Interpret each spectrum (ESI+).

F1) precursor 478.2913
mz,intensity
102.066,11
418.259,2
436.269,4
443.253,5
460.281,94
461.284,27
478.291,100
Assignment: C25H40N3O6+; most likely C25H39N3O6 as [M+H]+. No structure assigned. RT = 8.5 min.
Peak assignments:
  m/z 478.291 C25H40N3O6+ (precursor)
  m/z 460.281 C25H38N3O5+
  m/z 443.253 C25H35N2O5+
  m/z 102.066 C3H8N3O+

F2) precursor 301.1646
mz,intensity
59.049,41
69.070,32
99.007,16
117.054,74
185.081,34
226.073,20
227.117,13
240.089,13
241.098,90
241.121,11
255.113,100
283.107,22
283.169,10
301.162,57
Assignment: By mass alone: 117.054 C5H9O3+, 99.007 C4H3O3+, 69.070 C5H9+, 59.049 C3H7O+. RT = 9.0 min

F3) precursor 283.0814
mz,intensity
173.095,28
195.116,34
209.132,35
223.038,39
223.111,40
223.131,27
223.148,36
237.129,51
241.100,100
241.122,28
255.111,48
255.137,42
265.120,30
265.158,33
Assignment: The ion is C13H15O7+. This scan alone may not settle the call. RT = 9.3 min

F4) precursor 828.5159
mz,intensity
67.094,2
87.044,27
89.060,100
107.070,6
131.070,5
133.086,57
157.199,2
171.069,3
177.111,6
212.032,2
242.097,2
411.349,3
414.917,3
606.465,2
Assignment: Tentatively OCCOCCOCCOCCOCCOCCOCCOCCOCCOCCOCCOCCOCCOCCOCCOCCOCCOCCO (C36H74O19, [M+NH4]+). Class: Organooxygen compounds. RT = 8.5 min.
Possible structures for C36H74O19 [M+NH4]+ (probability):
  OCCOCCOCCOCCOCCOCCOCCOCCOCCOCCOCCOCCOCCOCCOCCOCCOCCOCCO 0.69
  other 0.31
Peak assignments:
  m/z 177.111 C8H17O4+
  m/z 133.086 C6H13O3+
  m/z 131.070 C6H11O3+
  m/z 107.070 C4H11O3+
  m/z 89.060 C4H9O2+
  m/z 87.044 C4H7O2+

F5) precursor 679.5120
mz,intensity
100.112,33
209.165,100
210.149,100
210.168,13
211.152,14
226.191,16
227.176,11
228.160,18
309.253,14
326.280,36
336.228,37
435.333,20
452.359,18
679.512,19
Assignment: C36H67N6O6+; most likely C36H66N6O6 as [M+H]+. No structure assigned. This scan alone may not settle the call. RT = 8.9 min.
Possible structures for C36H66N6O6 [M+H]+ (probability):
  O=C1CCCCC(=O)NCCCCCCNC(=O)CCCCC(=O)NCCCCCCNC(=O)CCCCC(=O)NCCCCCCN1 0.19
  other 0.81
Peak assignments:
  m/z 679.512 C36H67N6O6+ (precursor)
  m/z 452.359 C24H46N5O3+
  m/z 435.333 C24H43N4O3+
  m/z 336.228 C18H30N3O3+
  m/z 326.280 C18H36N3O2+
  m/z 309.253 C18H33N2O2+
  m/z 228.160 C12H22NO3+
  m/z 227.176 C12H23N2O2+
  m/z 226.191 C12H24N3O+
  m/z 210.149 C12H20NO2+
  m/z 209.165 C12H21N2O+
  m/z 100.112 C6H14N+

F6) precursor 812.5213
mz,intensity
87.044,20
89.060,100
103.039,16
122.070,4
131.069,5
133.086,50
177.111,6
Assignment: C36H78NO18+; most likely C36H74O18 as [M+NH4]+. No structure assigned. This scan alone may not settle the call. RT = 8.2 min.
Possible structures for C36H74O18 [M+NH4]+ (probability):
  CCC(COCCOCCOCCOCCOCCO)(COCCOCCOCCOCCOCCO)COCCOCCOCCOCCOCCO 0.29
  CCC(COCCOCCOCCOCCO)(COCCOCCOCCOCCO)COCCOCCOCCOCCOCCOCCOCCO (in silico) 0.04
  CCC(CO)(COCCOCCOCCOCCOCCOCCOCCO)COCCOCCOCCOCCOCCOCCOCCOCCO (in silico) 0.03
  other 0.64
Peak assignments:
  m/z 177.111 C8H17O4+
  m/z 133.086 C6H13O3+
  m/z 131.069 C6H11O3+
  m/z 103.039 C4H7O3+
  m/z 89.060 C4H9O2+
  m/z 87.044 C4H7O2+

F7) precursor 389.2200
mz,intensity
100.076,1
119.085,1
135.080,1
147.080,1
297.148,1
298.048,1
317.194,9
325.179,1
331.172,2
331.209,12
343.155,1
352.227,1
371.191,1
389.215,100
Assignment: By mass alone: 135.080 C9H11O+, 119.085 C9H11+, 100.076 C5H10NO+. RT = 9.0 min

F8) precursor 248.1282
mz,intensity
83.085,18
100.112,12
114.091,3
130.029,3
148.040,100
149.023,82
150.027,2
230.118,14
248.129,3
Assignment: Likely 2-(cyclohexylcarbamoyl)benzoic acid, O=C(O)c1ccccc1C(=O)NC1CCCCC1 (C14H17NO3, [M+H]+). RT = 9.2 min.
Possible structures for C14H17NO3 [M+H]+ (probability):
  2-(cyclohexylcarbamoyl)benzoic acid, O=C(O)c1ccccc1C(=O)NC1CCCCC1 0.76
  other 0.24
Peak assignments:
  m/z 248.129 C14H18NO3+ (precursor)
  m/z 230.118 C14H16NO2+
  m/z 149.023 C8H5O3+
  m/z 148.040 C8H6NO2+
  m/z 100.112 C6H14N+
  m/z 83.085 C6H11+

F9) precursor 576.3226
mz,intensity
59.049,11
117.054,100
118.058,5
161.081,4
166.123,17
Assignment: Tentatively COC(=O)COCCOCCOCCOCCOCCOCCOCCOCCOCCOCC(=O)OC (C24H46O14, [M+NH4]+). Class: Carboxylic acids and derivatives. RT = 9.1 min.
Possible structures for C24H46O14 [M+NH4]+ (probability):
  COC(=O)COCCOCCOCCOCCOCCOCCOCCOCCOCCOCC(=O)OC 0.57
  O=C(O)CCOCCOCCOCCOCCOCCOCCOCCOCCOCCOCCC(=O)O 0.08
  other 0.35
Peak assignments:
  m/z 166.123 C10H16NO+
  m/z 161.081 C7H13O4+
  m/z 117.054 C5H9O3+
  m/z 59.049 C3H7O+

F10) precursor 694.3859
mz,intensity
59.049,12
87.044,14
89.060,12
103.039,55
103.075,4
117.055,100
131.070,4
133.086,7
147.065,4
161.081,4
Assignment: Tentatively COC(=O)COCCOCCOCCOCCOCCOCCOCCOCCOCCOCCOCCOCCOCC(=O)O (C29H56O17, [M+NH4]+). RT = 8.9 min.
Possible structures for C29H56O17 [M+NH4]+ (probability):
  COC(=O)COCCOCCOCCOCCOCCOCCOCCOCCOCCOCCOCCOCCOCC(=O)O 0.62
  other 0.38
Peak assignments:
  m/z 161.081 C7H13O4+
  m/z 147.065 C6H11O4+
  m/z 133.086 C6H13O3+
  m/z 117.055 C5H9O3+
  m/z 103.039 C4H7O3+
  m/z 89.060 C4H9O2+
  m/z 87.044 C4H7O2+
  m/z 59.049 C3H7O+

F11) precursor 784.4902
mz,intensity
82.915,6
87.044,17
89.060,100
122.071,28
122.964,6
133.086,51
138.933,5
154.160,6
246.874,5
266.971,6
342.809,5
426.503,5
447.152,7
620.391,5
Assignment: Likely HO-PEG17-OH, OCCOCCOCCOCCOCCOCCOCCOCCOCCOCCOCCOCCOCCOCCOCCOCCOCCO (C34H70O18, [M+NH4]+). This scan alone may not settle the call. RT = 8.1 min.
Possible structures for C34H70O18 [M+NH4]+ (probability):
  HO-PEG17-OH, OCCOCCOCCOCCOCCOCCOCCOCCOCCOCCOCCOCCOCCOCCOCCOCCOCCO 0.80
  other 0.20
Peak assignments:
  m/z 154.160 C10H20N+
  m/z 133.086 C6H13O3+
  m/z 89.060 C4H9O2+
  m/z 87.044 C4H7O2+

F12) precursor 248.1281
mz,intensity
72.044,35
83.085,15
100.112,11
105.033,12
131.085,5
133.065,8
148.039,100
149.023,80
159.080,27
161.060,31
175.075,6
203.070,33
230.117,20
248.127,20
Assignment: Tentatively 2-(cyclohexylcarbamoyl)benzoic acid, O=C(O)c1ccccc1C(=O)NC1CCCCC1 (C14H17NO3, [M+H]+). RT = 8.8 min.
Possible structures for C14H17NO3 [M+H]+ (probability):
  2-(cyclohexylcarbamoyl)benzoic acid, O=C(O)c1ccccc1C(=O)NC1CCCCC1 0.63
  other 0.37
Peak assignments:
  m/z 248.127 C14H18NO3+ (precursor)
  m/z 230.117 C14H16NO2+
  m/z 203.070 C12H11O3+
  m/z 175.075 C11H11O2+
  m/z 161.060 C10H9O2+
  m/z 159.080 C11H11O+
  m/z 149.023 C8H5O3+
  m/z 148.039 C8H6NO2+
  m/z 133.065 C9H9O+
  m/z 131.085 C10H11+
  m/z 105.033 C7H5O+
  m/z 100.112 C6H14N+
  m/z 83.085 C6H11+
  m/z 72.044 C3H6NO+

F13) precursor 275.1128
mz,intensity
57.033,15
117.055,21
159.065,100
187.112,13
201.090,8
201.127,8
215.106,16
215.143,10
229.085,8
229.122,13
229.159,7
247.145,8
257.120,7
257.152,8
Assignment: Tentative composition C12H19O7+. RT = 9.2 min.
Possible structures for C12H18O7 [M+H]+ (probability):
  2,3-diacetyloxypropyl 4-oxopentanoate, CC(=O)CCC(=O)OCC(COC(C)=O)OC(C)=O 0.09
  CC(=O)CCC(=O)OC(COC(C)=O)COC(C)=O (in silico) 0.08
  other 0.83
Peak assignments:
  m/z 159.065 C7H11O4+
  m/z 117.055 C5H9O3+
  m/z 57.033 C3H5O+

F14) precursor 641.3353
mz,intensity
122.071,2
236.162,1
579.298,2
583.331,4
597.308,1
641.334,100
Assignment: Tentatively COC(=O)COCCOCCOCCOCCOCCOCCOCCOCCOCCOCCOCCOCCO (C27H54O15, [M+Na]+). Another ion of the same compound would help confirm this. RT = 8.4 min.
Peak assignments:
  m/z 641.334 C27H54NaO15+ (precursor)
  m/z 597.308 C25H50NaO14+
  m/z 579.298 C25H48NaO13+

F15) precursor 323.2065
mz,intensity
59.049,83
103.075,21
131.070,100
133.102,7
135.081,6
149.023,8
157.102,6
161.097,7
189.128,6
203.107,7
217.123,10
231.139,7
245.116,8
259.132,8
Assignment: C15H31O7+; most likely C15H30O7 as [M+H]+. No structure assigned. RT = 8.6 min.
Possible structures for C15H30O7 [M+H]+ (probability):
  CC(O)COC(C)COC(C)COC(C)COC(C)C(=O)O (in silico) 0.14
  other 0.86
Peak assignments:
  m/z 189.128 C13H17O+
  m/z 161.097 C11H13O+
  m/z 157.102 C12H13+
  m/z 135.081 C9H11O+
  m/z 133.102 C10H13+
  m/z 131.070 C6H11O3+
  m/z 103.075 C5H11O2+
  m/z 59.049 C3H7O+

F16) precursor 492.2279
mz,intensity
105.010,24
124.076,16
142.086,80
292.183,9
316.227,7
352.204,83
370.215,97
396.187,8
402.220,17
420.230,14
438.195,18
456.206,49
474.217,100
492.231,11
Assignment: Neutral losses: H2O to 474.217, 2 H2O to 456.206, 3 H2O to 438.195. By mass alone: 142.086 C7H12NO2+, 124.076 C7H10NO+. RT = 9.4 min

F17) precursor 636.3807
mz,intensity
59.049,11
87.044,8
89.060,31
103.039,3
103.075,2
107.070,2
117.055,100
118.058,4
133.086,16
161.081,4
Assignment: Likely COC(=O)COCCOCCOCCOCCOCCOCCOCCOCCOCCOCCOCCOCCO (C27H54O15, [M+NH4]+). RT = 8.4 min.
Possible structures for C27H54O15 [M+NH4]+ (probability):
  COC(=O)COCCOCCOCCOCCOCCOCCOCCOCCOCCOCCOCCOCCO 0.74
  O=C(O)CCOCCOCCOCCOCCOCCOCCOCCOCCOCCOCCOCCOCCO 0.06
  other 0.20
Peak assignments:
  m/z 161.081 C7H13O4+
  m/z 133.086 C6H13O3+
  m/z 117.055 C5H9O3+
  m/z 89.060 C4H9O2+
  m/z 87.044 C4H7O2+
  m/z 59.049 C3H7O+

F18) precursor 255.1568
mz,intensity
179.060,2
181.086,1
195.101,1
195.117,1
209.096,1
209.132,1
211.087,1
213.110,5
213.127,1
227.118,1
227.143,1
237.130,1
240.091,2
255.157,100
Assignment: Tentative composition C12H24NaO4+. RT = 9.3 min

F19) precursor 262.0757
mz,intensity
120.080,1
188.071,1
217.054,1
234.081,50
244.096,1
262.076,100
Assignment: Tentative composition C11H12N5OS+. RT = 9.0 min.
Peak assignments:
  m/z 262.076 C11H12N5OS+ (precursor)
  m/z 234.081 C10H12N5S+

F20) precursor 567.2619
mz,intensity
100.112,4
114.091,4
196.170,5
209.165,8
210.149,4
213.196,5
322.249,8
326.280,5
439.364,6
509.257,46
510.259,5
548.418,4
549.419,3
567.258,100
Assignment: Tentatively COC(=O)COCCOCCOCCOCCOCCOCCOCCOCCOCCOCC(=O)O (C23H44O14, [M+Na]+). Another ion of the same compound would help confirm this. RT = 7.9 min.
Peak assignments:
  m/z 567.258 C23H44NaO14+ (precursor)
  m/z 509.257 C21H42NaO12+
  m/z 322.249 C20H34O3+•

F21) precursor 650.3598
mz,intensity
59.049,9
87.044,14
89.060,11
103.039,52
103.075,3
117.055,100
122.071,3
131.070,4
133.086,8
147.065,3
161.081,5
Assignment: Likely COC(=O)COCCOCCOCCOCCOCCOCCOCCOCCOCCOCCOCCOCC(=O)O (C27H52O16, [M+NH4]+). Class: Carboxylic acids and derivatives. RT = 8.6 min.
Possible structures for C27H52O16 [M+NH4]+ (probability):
  COC(=O)COCCOCCOCCOCCOCCOCCOCCOCCOCCOCCOCCOCC(=O)O 0.71
  other 0.29
Peak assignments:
  m/z 161.081 C7H13O4+
  m/z 133.086 C6H13O3+
  m/z 131.070 C6H11O3+
  m/z 117.055 C5H9O3+
  m/z 103.039 C4H7O3+
  m/z 89.060 C4H9O2+
  m/z 87.044 C4H7O2+
  m/z 59.049 C3H7O+

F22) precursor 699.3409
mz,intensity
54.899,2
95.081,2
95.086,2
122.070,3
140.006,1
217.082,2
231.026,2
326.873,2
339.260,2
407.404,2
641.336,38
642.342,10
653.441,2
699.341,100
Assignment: C29H56NaO17+; most likely C29H56O17 as [M+Na]+. No structure assigned. Class: Carboxylic acids and derivatives. This scan alone may not settle the call. RT = 8.9 min.
Possible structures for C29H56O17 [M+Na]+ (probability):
  COC(=O)COCCOCCOCCOCCOCCOCCOCCOCCOCCOCCOCCOCCOCC(=O)O 0.32
  other 0.68

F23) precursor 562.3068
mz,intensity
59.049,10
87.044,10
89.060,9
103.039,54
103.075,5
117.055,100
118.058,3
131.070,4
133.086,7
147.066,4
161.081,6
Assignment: Tentatively COC(=O)COCCOCCOCCOCCOCCOCCOCCOCCOCCOCC(=O)O (C23H44O14, [M+NH4]+). RT = 7.9 min.
Possible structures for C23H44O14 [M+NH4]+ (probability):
  COC(=O)COCCOCCOCCOCCOCCOCCOCCOCCOCCOCC(=O)O 0.63
  other 0.37
Peak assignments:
  m/z 161.081 C7H13O4+
  m/z 133.086 C6H13O3+
  m/z 131.070 C6H11O3+
  m/z 117.055 C5H9O3+
  m/z 103.075 C5H11O2+
  m/z 103.039 C4H7O3+
  m/z 89.060 C4H9O2+
  m/z 87.044 C4H7O2+
  m/z 59.049 C3H7O+

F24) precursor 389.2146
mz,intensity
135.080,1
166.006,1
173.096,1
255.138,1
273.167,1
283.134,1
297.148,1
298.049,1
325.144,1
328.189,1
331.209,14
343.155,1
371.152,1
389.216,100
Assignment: C17H34NaO8+; most likely C17H34O8 as [M+Na]+. No structure assigned. This scan alone may not settle the call. RT = 9.3 min.
Possible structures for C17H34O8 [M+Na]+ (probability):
  CC(O)COC(C)COC(C)COC(C)COC(C)COCC(=O)O (in silico) 0.08
  CC(CO)OCC(C)OCC(C)OCC(C)OCC(C)OCC(=O)O (in silico) 0.07
  other 0.85
Peak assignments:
  m/z 389.216 C17H34NaO8+ (precursor)
  m/z 331.209 C15H32NaO6+
  m/z 273.167 C12H26NaO5+
  m/z 173.096 C12H13O+
  m/z 135.080 C9H11O+

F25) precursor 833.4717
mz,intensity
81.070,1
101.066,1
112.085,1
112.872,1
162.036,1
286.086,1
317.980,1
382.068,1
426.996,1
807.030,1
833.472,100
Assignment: Tentative composition C36H74NaO19+. Another ion of the same compound would help confirm this. RT = 8.5 min

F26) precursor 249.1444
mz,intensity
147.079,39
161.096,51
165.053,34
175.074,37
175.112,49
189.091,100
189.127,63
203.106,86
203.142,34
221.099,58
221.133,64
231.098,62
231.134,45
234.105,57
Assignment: Tentative composition C10H21N2O5+. This scan alone may not settle the call. RT = 8.2 min

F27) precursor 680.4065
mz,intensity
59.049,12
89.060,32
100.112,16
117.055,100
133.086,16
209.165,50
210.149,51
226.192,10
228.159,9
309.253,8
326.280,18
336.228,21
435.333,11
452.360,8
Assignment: Tentative composition C29H62NO16+. RT = 8.6 min.
Peak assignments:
  m/z 435.333 C26H45NO4+•
  m/z 336.228 C20H32O4+•
  m/z 228.159 C12H22NO3+
  m/z 210.149 C12H20NO2+
  m/z 133.086 C6H13O3+
  m/z 117.055 C5H9O3+
  m/z 89.060 C4H9O2+
  m/z 59.049 C3H7O+

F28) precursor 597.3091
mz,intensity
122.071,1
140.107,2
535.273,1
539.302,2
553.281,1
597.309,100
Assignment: The ion is C25H50NaO14+. Another ion of the same compound would help confirm this. RT = 8.1 min

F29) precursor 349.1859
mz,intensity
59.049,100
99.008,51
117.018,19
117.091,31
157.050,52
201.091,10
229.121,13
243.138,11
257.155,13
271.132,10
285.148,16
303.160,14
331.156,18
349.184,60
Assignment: C16H29O8+; most likely C16H28O8 as [M+H]+. No structure assigned. RT = 8.6 min.
Peak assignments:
  m/z 349.184 C16H29O8+ (precursor)
  m/z 229.121 C15H17O2+
  m/z 201.091 C13H13O2+
  m/z 157.050 C7H9O4+
  m/z 117.091 C6H13O2+
  m/z 117.018 C4H5O4+
  m/z 99.008 C4H3O3+
  m/z 59.049 C3H7O+

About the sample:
Source given for the study: environmental samples
Mass spectrometer: Q Exactive
Preparation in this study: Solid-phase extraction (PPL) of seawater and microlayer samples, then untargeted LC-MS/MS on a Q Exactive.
Material: dissolved organic matter
Extract: solid-phase extraction (PPL)
Setting: seaspray mesocosm
Study: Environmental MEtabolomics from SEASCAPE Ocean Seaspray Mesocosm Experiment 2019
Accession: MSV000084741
